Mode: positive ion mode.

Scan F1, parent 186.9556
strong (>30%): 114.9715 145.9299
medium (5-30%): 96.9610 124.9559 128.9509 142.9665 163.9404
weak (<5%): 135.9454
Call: Likely inorganic or metal-containing ion. Retention 22.0 min.

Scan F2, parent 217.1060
strong (>30%): 155.0703 [C8H11O3+] 173.0809 [C8H13O4+] 199.0966 [C10H15O4+]
medium (5-30%): 111.0441 [C6H7O2+]
weak (<5%): 111.0804 [C7H11O+] 200.0919
Call: Ion formula probably C10H17O5+. The call may need more than this one scan. Retention 18.1 min.
Possible structures (probability): bis(2-hydroxyethyl) hexanedioate, O=C(CCCCC(=O)OCCO)OCCO as [M+H-H2O]+ (0.09); Lactone G (AA-DEG), O=C1CCCCC(=O)OCCOCCO1 as [M+H]+ (0.09); 6-[2-(2-hydroxyethoxy)ethoxy]-6-oxohexanoic acid, O=C(O)CCCCC(=O)OCCOCCO as [M+H-H2O]+ (0.06); other (0.76)

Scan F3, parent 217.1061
strong (>30%): 155.0703 [C8H11O3+] 173.0808 [C8H13O4+] 199.0965 [C10H15O4+]
medium (5-30%): 111.0441 [C6H7O2+]
weak (<5%): 111.0805 [C7H11O+] 200.0915
Call: Ion formula probably C10H17O5+. The call may need more than this one scan. Retention 19.8 min.
Possible structures (probability): bis(2-hydroxyethyl) hexanedioate, O=C(CCCCC(=O)OCCO)OCCO as [M+H-H2O]+ (0.09); Lactone G (AA-DEG), O=C1CCCCC(=O)OCCOCCO1 as [M+H]+ (0.09); 6-[2-(2-hydroxyethoxy)ethoxy]-6-oxohexanoic acid, O=C(O)CCCCC(=O)OCCOCCO as [M+H-H2O]+ (0.06); other (0.76)

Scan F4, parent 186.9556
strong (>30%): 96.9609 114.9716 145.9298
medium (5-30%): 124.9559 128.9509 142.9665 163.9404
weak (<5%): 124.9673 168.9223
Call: Likely inorganic or metal-containing ion. Retention 19.4 min.

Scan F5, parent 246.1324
strong (>30%): 228.1230 [C11H18NO4+]
medium (5-30%): 114.0914 [C6H12NO+] 210.1127 [C11H16NO3+]
Call: Likely formula C11H19NO5 ([M+H]+, ion C11H20NO5+). Retention 21.0 min.
Possible structures for C11H19NO5 [M+H]+ (probability): 6-(4-carboxybutanoylamino)hexanoic acid, O=C(O)CCCCCNC(=O)CCCC(=O)O (in silico) (0.10); other (0.90)

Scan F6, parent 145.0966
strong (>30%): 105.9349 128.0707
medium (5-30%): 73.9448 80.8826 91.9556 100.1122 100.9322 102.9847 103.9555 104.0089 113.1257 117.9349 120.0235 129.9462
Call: Likely formula C6H12N2O2 ([M+H]+, ion C6H13N2O2+). Some main peaks are unassigned, so the spectrum may be mixed. Retention 22.1 min.

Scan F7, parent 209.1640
strong (>30%): 100.1120 [C6H14N+] 127.0866 [C6H11N2O+] 139.0866 [C7H11N2O+] 190.9332 209.1648 [C12H21N2O+ (precursor)]
medium (5-30%): 83.0854 [C6H11+] 96.0807 [C6H10N+] 110.0600 [C6H8NO+] 167.9110 192.1382 [C12H18NO+]
Call: Likely formula C12H20N2O ([M+H]+, ion C12H21N2O+). Retention 20.9 min.

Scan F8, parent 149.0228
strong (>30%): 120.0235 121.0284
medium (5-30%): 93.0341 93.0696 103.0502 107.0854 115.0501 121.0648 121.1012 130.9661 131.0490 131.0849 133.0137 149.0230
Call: Ion formula probably C8H5O3+. Some main peaks are unassigned, so the spectrum may be mixed. Retention 20.1 min.

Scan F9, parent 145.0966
strong (>30%): 128.0707 [C6H10NO2+]
medium (5-30%): 100.1121 100.9687 102.9848 103.0756 [C5H11O2+] 103.9556 104.0086 105.9348 120.0236
weak (<5%): 91.9555 119.9506 128.1067
Call: Likely formula C6H12N2O2 ([M+H]+, ion C6H13N2O2+). Retention 21.1 min.
Possible structures for C6H12N2O2 [M+H]+ (probability): Adipamide, NC(=O)CCCCC(N)=O (0.15); 3-methylpentanediamide, CC(CC(N)=O)CC(N)=O (0.03); other (0.82)

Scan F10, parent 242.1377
strong (>30%): 114.0914 [C6H12NO+] 224.1282 [C12H18NO3+]
medium (5-30%): 102.9848 120.0237 197.9247 198.1488 [C11H20NO2+] 206.1176 [C12H16NO2+] 213.9318 223.1449 224.0005 224.0913 224.1478 225.1316 225.1598
Call: Likely formula C12H19NO4 ([M+H]+, ion C12H20NO4+). Retention 17.4 min.

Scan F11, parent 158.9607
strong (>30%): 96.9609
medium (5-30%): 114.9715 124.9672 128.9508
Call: Likely inorganic or metal-containing ion. Retention 21.2 min.

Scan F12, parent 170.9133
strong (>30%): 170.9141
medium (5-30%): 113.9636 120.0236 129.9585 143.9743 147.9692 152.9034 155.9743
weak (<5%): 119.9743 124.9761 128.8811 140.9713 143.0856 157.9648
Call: Likely inorganic or metal-containing ion. Retention 18.9 min.

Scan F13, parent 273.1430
strong (>30%): 100.0757 [C5H10NO+] 228.1232 [C11H18NO4+] 255.1340 [C12H19N2O4+] 256.1740
medium (5-30%): 210.1126 [C11H16NO3+] 255.1704 256.1181 [C12H18NO5+]
weak (<5%): 128.1434 [C8H18N+]
Call: Ion formula probably C12H21N2O5+. Retention 18.8 min.

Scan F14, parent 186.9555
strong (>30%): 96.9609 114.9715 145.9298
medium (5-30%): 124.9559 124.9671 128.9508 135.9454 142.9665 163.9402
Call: Likely inorganic or metal-containing ion. Retention 20.8 min.

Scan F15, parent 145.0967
strong (>30%): 105.9347 128.0706 [C6H10NO2+]
medium (5-30%): 91.9556 100.1118 100.9688 102.9849 103.0753 [C5H11O2+] 103.9557 104.0086 111.0441 117.0698 117.9348 120.0237 127.0504
Call: Likely formula C6H12N2O2 ([M+H]+, ion C6H13N2O2+). Retention 19.5 min.
Possible structures for C6H12N2O2 [M+H]+ (probability): Adipamide, NC(=O)CCCCC(N)=O (0.15); 3-methylpentanediamide, CC(CC(N)=O)CC(N)=O (0.03); other (0.82)

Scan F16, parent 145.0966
strong (>30%): 128.0707 [C6H10NO2+]
medium (5-30%): 91.9554 100.9688 102.9847 103.0751 [C5H11O2+] 103.9552 104.0087 105.9347 117.0701 117.9348 119.9508 120.0236 127.0501
weak (<5%): 129.9451
Call: Likely formula C6H12N2O2 ([M+H]+, ion C6H13N2O2+). Retention 18.6 min.
Possible structures for C6H12N2O2 [M+H]+ (probability): Adipamide, NC(=O)CCCCC(N)=O (0.15); 3-methylpentanediamide, CC(CC(N)=O)CC(N)=O (0.03); other (0.82)

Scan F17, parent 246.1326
strong (>30%): 100.0757 [C5H10NO+] 228.1232 [C11H18NO4+]
medium (5-30%): 209.1650 210.1127 [C11H16NO3+] 227.8842
weak (<5%): 210.1683 227.1757
Call: Likely formula C11H19NO5 ([M+H]+, ion C11H20NO5+). Retention 17.6 min.

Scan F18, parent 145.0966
strong (>30%): 128.0707 [C6H10NO2+]
medium (5-30%): 55.9343 91.9557 100.9687 102.9848 103.0752 [C5H11O2+] 104.0086 105.9348 111.0441 117.0701 119.9509 120.0236 129.9459
weak (<5%): 117.9348
Call: Likely formula C6H12N2O2 ([M+H]+, ion C6H13N2O2+). Retention 20.6 min.
Possible structures for C6H12N2O2 [M+H]+ (probability): Adipamide, NC(=O)CCCCC(N)=O (0.15); 3-methylpentanediamide, CC(CC(N)=O)CC(N)=O (0.03); other (0.82)

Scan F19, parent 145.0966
strong (>30%): 105.9348 128.0706 [C6H10NO2+]
medium (5-30%): 73.9448 91.9555 100.9685 102.9845 103.0755 [C5H11O2+] 104.0086 111.0440 117.0703 117.9349 119.9510 120.0236 129.9460
Call: Likely formula C6H12N2O2 ([M+H]+, ion C6H13N2O2+). Retention 19.0 min.
Possible structures for C6H12N2O2 [M+H]+ (probability): Adipamide, NC(=O)CCCCC(N)=O (0.15); 3-methylpentanediamide, CC(CC(N)=O)CC(N)=O (0.03); other (0.82)

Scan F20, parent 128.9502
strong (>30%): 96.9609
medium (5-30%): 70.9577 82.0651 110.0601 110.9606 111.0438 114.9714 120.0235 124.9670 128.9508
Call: Likely formula C2H2Cl2O2 ([M+H]+, ion C2H3Cl2O2+). Retention 21.0 min.

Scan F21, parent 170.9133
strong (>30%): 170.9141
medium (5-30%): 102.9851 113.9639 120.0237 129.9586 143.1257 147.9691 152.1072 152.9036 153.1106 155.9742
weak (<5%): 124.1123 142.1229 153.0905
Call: Precursor loses H2O to 152.9036. Retention 21.0 min.

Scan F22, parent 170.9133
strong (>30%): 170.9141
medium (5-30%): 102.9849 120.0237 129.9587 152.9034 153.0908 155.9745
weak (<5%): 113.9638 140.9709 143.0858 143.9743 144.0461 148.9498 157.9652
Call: Likely inorganic or metal-containing ion. Retention 17.7 min.

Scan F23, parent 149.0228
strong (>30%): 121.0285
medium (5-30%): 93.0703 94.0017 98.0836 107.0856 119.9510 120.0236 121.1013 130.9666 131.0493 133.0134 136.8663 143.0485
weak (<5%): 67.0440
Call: Ion formula probably C8H5O3+. Some main peaks are unassigned, so the spectrum may be mixed. Retention 20.6 min.

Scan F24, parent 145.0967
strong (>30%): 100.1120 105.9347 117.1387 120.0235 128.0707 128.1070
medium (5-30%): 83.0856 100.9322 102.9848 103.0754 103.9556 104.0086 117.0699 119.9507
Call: Ion formula C6H13N2O2+; adduct and structure open. Some main peaks are unassigned, so the spectrum may be mixed. Retention 17.4 min.

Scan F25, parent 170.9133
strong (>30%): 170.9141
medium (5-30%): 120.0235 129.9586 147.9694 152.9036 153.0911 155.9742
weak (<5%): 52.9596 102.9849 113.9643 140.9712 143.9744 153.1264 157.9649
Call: Likely inorganic or metal-containing ion. Retention 19.9 min.

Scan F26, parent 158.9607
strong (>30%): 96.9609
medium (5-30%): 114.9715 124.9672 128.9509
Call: Likely inorganic or metal-containing ion. Retention 22.2 min.

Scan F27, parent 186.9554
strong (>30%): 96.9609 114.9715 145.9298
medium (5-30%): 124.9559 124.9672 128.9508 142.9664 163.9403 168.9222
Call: Likely inorganic or metal-containing ion. Retention 18.1 min.

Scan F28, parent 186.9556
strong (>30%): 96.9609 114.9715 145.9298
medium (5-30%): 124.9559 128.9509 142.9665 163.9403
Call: Likely inorganic or metal-containing ion. Retention 21.3 min.

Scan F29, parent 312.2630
strong (>30%): 168.1748 [C11H22N+] 209.1650 [C12H21N2O+] 244.2021 [C12H26N3O2+] 295.1487 312.2646 [C17H34N3O2+ (precursor)]
medium (5-30%): 100.1121 [C6H14N+] 168.1384 [C10H18NO+] 185.1649 [C10H21N2O+] 185.2014 [C11H25N2+] 210.1490 [C12H20NO2+] 227.1756 [C12H23N2O2+] 294.2177 295.2018 295.2382 [C17H31N2O2+]
Call: Likely formula C17H33N3O2 ([M+H]+, ion C17H34N3O2+). Retention 20.9 min.

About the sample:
Source given for the study: environmental samples
Instrument: LTQ Orbitrap Velos Pro
Microcosm type: abiotic
Setting: Alex Branch stream
Material: stream water
Treatment: DBNPA biocide
Health: hydraulic fracturing impacted
Time: day 0
Study: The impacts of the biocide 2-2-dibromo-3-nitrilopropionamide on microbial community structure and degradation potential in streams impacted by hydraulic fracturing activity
